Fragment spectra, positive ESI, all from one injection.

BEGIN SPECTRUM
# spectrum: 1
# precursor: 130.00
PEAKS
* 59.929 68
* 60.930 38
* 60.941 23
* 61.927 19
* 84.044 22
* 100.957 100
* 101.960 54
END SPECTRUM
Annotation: Likely inorganic or metal-containing ion. (p = 0.80). RT = 17.7 min

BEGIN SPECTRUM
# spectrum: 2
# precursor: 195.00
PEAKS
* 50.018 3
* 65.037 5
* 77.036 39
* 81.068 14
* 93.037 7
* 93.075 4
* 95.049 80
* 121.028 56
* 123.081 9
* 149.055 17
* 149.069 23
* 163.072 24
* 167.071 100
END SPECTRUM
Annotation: Formula: undetermined. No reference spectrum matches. RT = 17.7 min

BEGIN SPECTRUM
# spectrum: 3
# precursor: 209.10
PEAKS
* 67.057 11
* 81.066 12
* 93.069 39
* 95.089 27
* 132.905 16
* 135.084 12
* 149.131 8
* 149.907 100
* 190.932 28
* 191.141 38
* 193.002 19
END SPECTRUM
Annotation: Likely inorganic or metal-containing ion. This scan alone may not settle the call. (p = 0.78). RT = 17.7 min

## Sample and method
Organism or sample type: Mus musculus
MS platform: ABI Sciex 5600 TripleTOF
Study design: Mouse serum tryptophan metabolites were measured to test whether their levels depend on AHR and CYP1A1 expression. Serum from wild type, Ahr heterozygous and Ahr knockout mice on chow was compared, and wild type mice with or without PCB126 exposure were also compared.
Genotype: wild type
Material: serum
Treatment: none (chow diet)
Sample: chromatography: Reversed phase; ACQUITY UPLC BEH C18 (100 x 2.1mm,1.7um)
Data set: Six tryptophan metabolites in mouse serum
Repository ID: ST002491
